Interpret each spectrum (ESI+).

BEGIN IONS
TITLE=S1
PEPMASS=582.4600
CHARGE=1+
57.0704 10 C4H9+
59.0610 5
71.0859 10 C5H11+
81.0703 4
83.0857 4 C6H11+
85.1013 5 C6H13+
87.0443 6 C4H7O2+
89.0598 31 C4H9O2+
95.0857 4 C7H11+
101.0710 4
133.0859 15 C6H13O3+
177.1122 5 C8H17O4+
283.2628 100 C18H35O2+
284.2661 17
END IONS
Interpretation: [M+NH4]+ of C30H60O9; probably CCCCCCCCCCCCCCCC(=O)OCCOCCOCCOCCOCCOCCOCCO or a near isomer. Confidence 0.70. Retention 316 s.
Structure candidates for C30H60O9 [M+NH4]+, most likely first: CCCCCCCCCCCCCCCC(=O)OCCOCCOCCOCCOCCOCCOCCO, p=0.70 | other, p=0.30

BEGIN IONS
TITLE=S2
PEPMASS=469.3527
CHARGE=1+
55.0547 27 C4H7+
57.0704 51 C4H9+
67.0546 25 C5H7+
69.0703 44 C5H9+
71.0859 39 C5H11+
81.0701 49 C6H9+
83.0857 100 C6H11+
85.1014 31 C6H13+
89.0601 26
95.0855 65 C7H11+
97.1014 26 C7H13+
109.1011 45 C8H13+
111.0805 43 C7H11O+
175.0967 36 C8H15O4+
END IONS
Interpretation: Tentative composition C27H49O6+. A better scan would help confirm this. Confidence 0.86. Retention 317 s.

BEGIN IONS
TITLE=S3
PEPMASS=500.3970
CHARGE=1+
57.0704 26 C4H9+
71.0859 22 C5H11+
81.0701 22 C6H9+
83.0857 18 C6H11+
87.0442 100 C4H7O2+
95.0492 16 C6H7O+
95.0856 25 C7H11+
99.0441 23 C5H7O2+
109.1012 17 C8H13+
191.1066 36 C12H15O2+
209.1172 23 C12H17O3+
239.2370 24 C16H31O+
325.2735 84 C20H37O3+
326.2770 20
END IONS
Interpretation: Ion C28H54NO6+, likely [M+NH4]+ of C28H50O6; structure open. A better scan would help confirm this. Confidence 0.78. Retention 317 s.

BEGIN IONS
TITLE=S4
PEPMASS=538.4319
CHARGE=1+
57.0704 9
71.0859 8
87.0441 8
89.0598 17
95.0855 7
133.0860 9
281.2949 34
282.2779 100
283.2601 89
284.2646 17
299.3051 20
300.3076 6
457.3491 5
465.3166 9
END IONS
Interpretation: Tentative composition C28H60NO8+. Some main peaks are unassigned, so the spectrum may be mixed. Retention 317 s.

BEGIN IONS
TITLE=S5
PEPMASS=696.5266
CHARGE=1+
55.0547 2
69.0703 3
71.0858 1
81.0701 3
83.0857 3
87.0442 2
89.0598 21 C4H9O2+
95.0856 3
97.1013 2
109.1012 2
133.0860 11 C6H13O3+
177.1122 3
309.2783 100 C20H37O2+
310.2816 20
END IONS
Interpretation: Tentatively CCCCCCCCC=CCCCCCCCC(=O)OCCOCCOCCOCCOCCOCCOCCOCCOCCO or a related isomer (C36H70O11, [M+NH4]+). Class: Fatty Acyls. Confidence 0.65. Retention 318 s.
Structure candidates for C36H70O11 [M+NH4]+, most likely first: CCCCCCCCC=CCCCCCCCC(=O)OCCOCCOCCOCCOCCOCCOCCOCCOCCO, p=0.65 | other, p=0.35

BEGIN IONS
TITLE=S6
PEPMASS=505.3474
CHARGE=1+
57.0705 11 C4H9+
69.0702 3 C5H9+
71.0859 9 C5H11+
81.0700 5 C6H9+
83.0857 3 C6H11+
85.1012 5 C6H13+
87.0441 3 C4H7O2+
89.0598 14
95.0856 5 C7H11+
109.1012 5 C8H13+
133.0860 8
233.1151 8 C12H18NaO3+
249.1103 3 C12H18NaO4+
505.3499 100 precursor
END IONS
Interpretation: Tentative composition C28H50NaO6+. This ion alone may not settle the call. Confidence 0.52. Retention 318 s.

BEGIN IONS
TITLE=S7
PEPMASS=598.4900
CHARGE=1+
57.0704 30 C4H9+
59.0496 11 C3H7O+
69.0703 12 C5H9+
71.0859 32 C5H11+
73.0288 14 C3H5O2+
81.0700 11 C6H9+
85.1014 21 C6H13+
87.0441 17 C4H7O2+
89.0598 100
95.0855 11 C7H11+
97.1011 10 C7H13+
101.0712 10
133.0860 56
177.1126 17
END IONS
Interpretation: Tentatively CCCCCCCCCCCCCCCOCCOCCOCCOCCOCCOCCOCCOCCO or a related isomer (C31H64O9, [M+NH4]+). Class: Organooxygen compounds. Confidence 0.61. Retention 318 s.
Structure candidates for C31H64O9 [M+NH4]+, most likely first: CCCCCCCCCCCCCCCOCCOCCOCCOCCOCCOCCOCCOCCO, p=0.61 | other, p=0.39

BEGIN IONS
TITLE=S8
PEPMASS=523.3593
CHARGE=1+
57.0704 6 C4H9+
71.0858 5 C5H11+
81.0701 3 C6H9+
85.1014 4 C6H13+
89.0598 6
95.0857 4 C7H11+
133.0860 2
209.0787 3 C9H14NaO4+
211.0943 39 C9H16NaO4+
212.0978 3
267.1206 5 C12H20NaO5+
313.2728 12 C19H37O3+
314.2759 3
523.3601 100 precursor
END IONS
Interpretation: Tentative composition C28H52NaO7+. Retention 319 s.

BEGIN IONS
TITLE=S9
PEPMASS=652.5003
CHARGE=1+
57.0704 2
59.0497 1
69.0703 3
81.0701 3
83.0857 3
87.0443 2
89.0598 15
95.0857 3
97.1012 2
109.1013 2
133.0860 8
177.1122 2
309.2783 100 C20H37O2+
310.2817 21
END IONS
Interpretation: Tentatively CCCCCCCCC=CCCCCCCCC(=O)OCCOCCOCCOCCOCCOCCOCCOCCO or a related isomer (C34H66O10, [M+NH4]+). Class: Fatty Acyls. Confidence 0.59. Retention 319 s.
Structure candidates for C34H66O10 [M+NH4]+, most likely first: CCCCCCCCC=CCCCCCCCC(=O)OCCOCCOCCOCCOCCOCCOCCOCCO, p=0.59 | other, p=0.41

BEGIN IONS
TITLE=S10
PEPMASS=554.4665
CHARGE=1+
57.0704 29 C4H9+
69.0703 7 C5H9+
71.0858 31 C5H11+
73.0287 11 C3H5O2+
81.0701 7 C6H9+
83.0857 7 C6H11+
85.1013 18 C6H13+
87.0442 7 C4H7O2+
89.0598 100
95.0857 7 C7H11+
97.1014 7 C7H13+
133.0860 56
177.1122 14
327.2012 7 C14H31O8+
END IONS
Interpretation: Tentatively CCCCCCCCCCCCCCCOCCOCCOCCOCCOCCOCCOCCO or a related isomer (C29H60O8, [M+NH4]+). Class: Organooxygen compounds. Confidence 0.62. Retention 319 s.
Structure candidates for C29H60O8 [M+NH4]+, most likely first: CCCCCCCCCCCCCCCOCCOCCOCCOCCOCCOCCOCCO, p=0.62 | other, p=0.38

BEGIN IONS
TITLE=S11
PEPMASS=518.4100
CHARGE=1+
57.0704 19 C4H9+
71.0858 17 C5H11+
81.0701 13 C6H9+
83.0857 17 C6H11+
95.0855 16 C7H11+
97.1012 38 C7H13+
125.0961 51 C8H13O+
171.1016 14 C9H15O3+
189.1121 46 C9H17O4+
227.1279 100 C12H19O4+
245.1382 71 C12H21O5+
313.2730 75 C19H37O3+
314.2763 18
483.3676 41 C28H51O6+ (loss of H2O + NH3)
END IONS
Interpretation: Tentative composition C28H56NO7+. Retention 320 s.

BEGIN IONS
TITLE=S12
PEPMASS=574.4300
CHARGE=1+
57.0704 40 C4H9+
71.0859 37 C5H11+
81.0701 31 C6H9+
89.0596 28
95.0854 31 C7H11+
163.1119 50 C11H15O+
181.1226 47 C11H17O2+
191.1069 54 C12H15O2+
227.1276 43 C12H19O4+
251.0553 42
283.1539 84 C15H23O5+
301.1632 27 C15H25O6+
313.2733 100 C19H37O3+
539.3938 56 C31H55O7+ (loss of H2O + NH3)
END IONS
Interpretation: Tentative composition C31H60NO8+. Retention 320 s.

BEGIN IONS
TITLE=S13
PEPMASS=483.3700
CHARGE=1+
55.0548 28 C4H7+
57.0704 60 C4H9+
67.0546 26 C5H7+
71.0859 55 C5H11+
81.0701 34 C6H9+
83.0857 46 C6H11+
85.1014 35 C6H13+
95.0856 42 C7H11+
97.1012 100 C7H13+
109.1013 26 C8H13+
125.0962 100 C8H13O+
189.1122 67 C9H17O4+
227.1279 27 C12H19O4+
483.3706 94 precursor
END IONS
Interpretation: Tentative composition C28H51O6+. May be an in-source fragment. Confidence 0.75. Retention 320 s.

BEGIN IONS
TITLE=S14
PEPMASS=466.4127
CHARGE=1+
57.0704 23 C4H9+
69.0703 5 C5H9+
71.0859 28 C5H11+
73.0650 7 C4H9O+
83.0856 4 C6H11+
85.1013 18 C6H13+
89.0598 100
97.1012 6 C7H13+
117.0910 5 C6H13O2+
133.0859 53
177.1122 8
239.1490 27 C10H23O6+
447.3471 5
449.3852 12 C25H53O6+ (loss of NH3)
END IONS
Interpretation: Tentatively CCCCCCCCCCCCCCCOCCOCCOCCOCCOCCO or a related isomer (C25H52O6, [M+NH4]+). Confidence 0.56. Retention 321 s.
Structure candidates for C25H52O6 [M+NH4]+, most likely first: CCCCCCCCCCCCCCCOCCOCCOCCOCCOCCO, p=0.56 | other, p=0.44

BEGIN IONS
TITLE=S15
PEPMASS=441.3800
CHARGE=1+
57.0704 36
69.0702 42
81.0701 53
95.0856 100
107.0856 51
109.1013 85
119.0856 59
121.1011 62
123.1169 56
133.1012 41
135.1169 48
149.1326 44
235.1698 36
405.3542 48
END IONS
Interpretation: Candidate ion formulas, none certain: C24H49N4O3+, score 0.84. Top candidate: [M+H]+ of C24H48N4O3. Under C24H49N4O3+: main product ions: 235.1698 C15H23O2+, 149.1326 C11H17+, 135.1169 C10H15+, 133.1012 C10H13+, 123.1169 C9H15+, 121.1011 C9H13+, 119.0856 C9H11+, 109.1013 C8H13+, 107.0856 C8H11+, 95.0856 C7H11+, 81.0701 C6H9+, 69.0702 C5H9+, 57.0704 C4H9+. Retention 321 s.

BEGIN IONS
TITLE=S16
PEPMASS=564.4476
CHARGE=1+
57.0704 4
69.0702 4 C5H9+
71.0859 4
81.0701 4 C6H9+
83.0857 5 C6H11+
89.0598 13
95.0857 5 C7H11+
133.0861 7
207.1357 3
281.2952 3
282.2786 7 C18H36NO+
309.2782 100 C20H37O2+
310.2815 20
310.3112 5 C20H40NO+
END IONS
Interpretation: Tentatively CCCCCCCCC=CCCCCCCCC(=O)OCCOCCOCCOCCOCCOCCO or a related isomer (C30H58O8, [M+NH4]+). Class: Fatty Acyls. Confidence 0.68. Retention 321 s.
Structure candidates for C30H58O8 [M+NH4]+, most likely first: CCCCCCCCC=CCCCCCCCC(=O)OCCOCCOCCOCCOCCOCCO, p=0.68 | other, p=0.32

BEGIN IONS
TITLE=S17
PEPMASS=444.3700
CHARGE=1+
57.0705 12 C4H9+
69.0702 10 C5H9+
81.0700 16 C6H9+
83.0858 12 C6H11+
93.0700 16 C7H9+
95.0492 100 C6H7O+
95.0855 23 C7H11+
109.1012 17 C8H13+
111.0805 33 C7H11O+
113.0597 10 C6H9O2+
121.1012 13 C9H13+
135.0806 29 C9H11O+
153.0911 41 C9H13O2+
427.3559 11
END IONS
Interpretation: Tentative composition C25H50NO5+. Confidence 0.69. Retention 321 s.

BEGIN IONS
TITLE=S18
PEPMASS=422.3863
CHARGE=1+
57.0704 34 C4H9+
71.0858 34 C5H11+
73.0286 9 C3H5O2+
73.0652 6 C4H9O+
85.1013 24 C6H13+
89.0598 100
107.0702 8 C4H11O3+
117.0911 7 C6H13O2+
133.0860 46
151.0966 6 C6H15O4+
177.1127 10
180.9897 19
195.1227 51 C8H19O5+
405.3565 21 C23H49O5+ (loss of NH3)
END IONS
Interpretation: Ion C23H52NO5+, likely [M+NH4]+ of C23H48O5; structure open. A better scan would help confirm this. Confidence 0.87. Retention 321 s.
Structure candidates for C23H48O5 [M+NH4]+, most likely first: 2-[2-[2-(2-pentadecoxyethoxy)ethoxy]ethoxy]ethanol, CCCCCCCCCCCCCCCOCCOCCOCCOCCO, p=0.43 | other, p=0.57

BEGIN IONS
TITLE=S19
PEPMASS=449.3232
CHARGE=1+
57.0703 9 C4H9+
69.0702 7 C5H9+
71.0858 10 C5H11+
81.0700 5 C6H9+
85.1011 5 C6H13+
87.0441 6 C4H7O2+
89.0597 14
95.0855 6 C7H11+
97.1011 3 C7H13+
107.0852 3 C8H11+
133.0857 7
283.2632 2 C18H35O2+
447.3476 2
449.3231 100 precursor
END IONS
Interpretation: Tentative composition C25H46NaO5+. Retention 321 s.

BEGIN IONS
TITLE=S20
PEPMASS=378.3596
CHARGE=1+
57.0704 50 C4H9+
71.0859 36 C5H11+
73.0288 17 C3H5O2+
73.0650 4
85.1014 23 C6H13+
89.0598 100
107.0703 5 C4H11O3+
117.0910 5 C6H13O2+
133.0860 29
151.0966 74 C6H15O4+
152.1001 5
156.1384 12 C9H18NO+
337.1043 8
361.3316 12 C21H45O4+ (loss of NH3)
END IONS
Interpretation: Tentatively 2-[2-(2-pentadecoxyethoxy)ethoxy]ethanol, CCCCCCCCCCCCCCCOCCOCCOCCO or a related isomer (C21H44O4, [M+NH4]+). Confidence 0.69. Retention 322 s.
Structure candidates for C21H44O4 [M+NH4]+, most likely first: 2-[2-(2-pentadecoxyethoxy)ethoxy]ethanol, CCCCCCCCCCCCCCCOCCOCCOCCO, p=0.69 | other, p=0.31

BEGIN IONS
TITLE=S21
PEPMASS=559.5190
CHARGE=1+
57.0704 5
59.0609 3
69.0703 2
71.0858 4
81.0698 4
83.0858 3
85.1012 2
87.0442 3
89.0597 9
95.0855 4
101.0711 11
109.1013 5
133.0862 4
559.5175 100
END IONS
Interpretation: Low-mass fragments fit 109.1013 C8H13+, 101.0711 C4H9N2O+, 95.0855 C7H11+, 89.0597 C4H9O2+, 87.0442 C4H7O2+, 85.1012 C6H13+, 83.0858 C6H11+, 81.0698 C6H9+, 71.0858 C5H11+, 69.0703 C5H9+, 59.0609 C2H7N2+, 57.0704 C4H9+. Possible markers: 89.0597 (polyethylene glycol unit). Retention 322 s.

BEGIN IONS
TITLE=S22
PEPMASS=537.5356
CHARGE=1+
57.0704 2
71.0859 2
81.0701 1
85.1015 1
89.0598 2
95.0856 1
254.2470 1
281.2947 32 C18H37N2+
282.2782 100 C18H36NO+
283.2822 17
299.3052 23 C18H39N2O+
300.3083 4
310.3091 1
537.5352 5 precursor
END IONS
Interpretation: Tentatively N-[2-(hexadecanoylamino)ethyl]hexadecanamide, CCCCCCCCCCCCCCCC(=O)NCCNC(=O)CCCCCCCCCCCCCCC or a related isomer (C34H68N2O2, [M+H]+). Class: Fatty Acyls. Confidence 0.68. Retention 322 s.
Structure candidates for C34H68N2O2 [M+H]+, most likely first: N-[2-(hexadecanoylamino)ethyl]hexadecanamide, CCCCCCCCCCCCCCCC(=O)NCCNC(=O)CCCCCCCCCCCCCCC, p=0.68 | other, p=0.32

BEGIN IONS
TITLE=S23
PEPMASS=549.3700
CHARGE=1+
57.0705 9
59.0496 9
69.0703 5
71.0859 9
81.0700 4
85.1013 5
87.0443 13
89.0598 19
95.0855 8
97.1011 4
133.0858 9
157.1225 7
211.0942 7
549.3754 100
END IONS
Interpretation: Low-mass fragments fit 97.1011 C7H13+, 95.0855 C7H11+, 89.0598 C4H9O2+, 87.0443 C4H7O2+, 85.1013 C6H13+, 81.0700 C6H9+, 71.0859 C5H11+, 69.0703 C5H9+, 59.0496 C3H7O+, 57.0705 C4H9+. Possible markers: 89.0598 (polyethylene glycol unit). Retention 323 s.

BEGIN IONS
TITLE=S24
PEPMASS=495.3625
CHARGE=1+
57.0340 5 C3H5O+
57.0704 12 C4H9+
59.0497 5 C3H7O+
71.0860 8 C5H11+
81.0700 9 C6H9+
85.1014 7 C6H13+
87.0441 6 C4H7O2+
89.0599 12
95.0856 11 C7H11+
109.1013 6 C8H13+
133.0856 6
163.0754 7 C10H11O2+
205.0862 17
495.3661 100 precursor
END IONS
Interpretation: Tentative composition C27H52NaO6+. This ion alone may not settle the call. Confidence 0.80. Retention 324 s.

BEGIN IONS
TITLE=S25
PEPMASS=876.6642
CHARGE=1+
57.0705 18 C4H9+
59.0497 16 C3H7O+
71.0859 12 C5H11+
73.0652 11 C4H9O+
85.1013 12 C6H13+
87.0442 19 C4H7O2+
89.0598 100 C4H9O2+
117.0909 14 C6H13O2+
133.0858 47 C6H13O3+
177.1122 12 C8H17O4+
311.2938 99 C20H39O2+
312.2972 83
313.3018 12
449.3238 13
END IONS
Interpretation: Tentatively CCCCCCCCCCCCCCCCOCCOCCOCCOCCOCCOCCOCCOCCOCCOCCOCCOCCOCCOCCO or a related isomer (C44H90O15, [M+NH4]+). Class: Organooxygen compounds. A better scan would help confirm this. Confidence 0.51. Retention 324 s.
Structure candidates for C44H90O15 [M+NH4]+, most likely first: CCCCCCCCCCCCCCCCOCCOCCOCCOCCOCCOCCOCCOCCOCCOCCOCCOCCOCCOCCO, p=0.34 | other, p=0.66

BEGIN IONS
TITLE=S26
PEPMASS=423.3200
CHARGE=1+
57.0704 11 C4H9+
71.0859 9 C5H11+
73.0288 9 C3H5O2+
81.0698 5 C6H9+
85.1011 5 C6H13+
89.0598 19
95.0858 6 C7H11+
107.0855 4 C8H11+
109.1011 5 C8H13+
121.1009 4 C9H13+
133.0862 8
180.9895 23
195.1231 11
423.3242 100 precursor
END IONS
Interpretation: Tentative composition C27H44NaO2+. This ion alone may not settle the call. Confidence 0.55. Retention 325 s.

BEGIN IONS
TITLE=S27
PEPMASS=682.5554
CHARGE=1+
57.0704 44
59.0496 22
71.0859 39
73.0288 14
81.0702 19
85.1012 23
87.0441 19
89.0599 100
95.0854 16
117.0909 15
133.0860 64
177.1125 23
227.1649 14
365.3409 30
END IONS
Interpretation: Low-mass fragments fit 95.0854 C7H11+, 89.0599 C4H9O2+, 87.0441 C4H7O2+, 85.1012 C6H13+, 81.0702 C6H9+, 73.0288 C3H5O2+, 71.0859 C5H11+, 59.0496 C3H7O+, 57.0704 C4H9+. Possible markers: 89.0599 (polyethylene glycol unit). Retention 325 s.

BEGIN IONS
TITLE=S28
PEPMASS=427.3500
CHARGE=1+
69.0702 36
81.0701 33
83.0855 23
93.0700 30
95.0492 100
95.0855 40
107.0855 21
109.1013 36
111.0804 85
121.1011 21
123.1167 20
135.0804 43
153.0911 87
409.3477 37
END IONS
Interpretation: Candidate ion formulas, none certain: C24H47N2O4+, score 0.16. Low-mass fragments fit 123.1167 C9H15+, 121.1011 C9H13+, 109.1013 C8H13+, 107.0855 C8H11+, 95.0855 C7H11+, 93.0700 C7H9+, 83.0855 C6H11+, 81.0701 C6H9+, 69.0702 C5H9+. Retention 325 s.

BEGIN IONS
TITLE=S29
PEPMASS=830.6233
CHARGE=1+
57.0705 2
69.0703 2
71.0858 2
81.0701 2
83.0858 2
87.0442 4
89.0598 28 C4H9O2+
95.0855 3
109.1012 3
123.1168 2
133.0859 17 C6H13O3+
177.1122 4
311.2938 100 C20H39O2+
312.2971 19
END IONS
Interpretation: [M+NH4]+ of C42H84O14; probably CCCCCCCCCCCCCCCCCC(=O)OCCOCCOCCOCCOCCOCCOCCOCCOCCOCCOCCOCCO or a near isomer. Confidence 0.73. Retention 326 s.
Structure candidates for C42H84O14 [M+NH4]+, most likely first: CCCCCCCCCCCCCCCCCC(=O)OCCOCCOCCOCCOCCOCCOCCOCCOCCOCCOCCOCCO, p=0.73 | other, p=0.27

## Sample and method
Species: Homo sapiens
MS platform: Q Exactive
Material: arm skin swab
Method: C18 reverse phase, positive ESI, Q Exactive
Extract: ethanol-water (9:1)
Time: day 4
Keywords: SEED, untargeted metabolomics, fecal
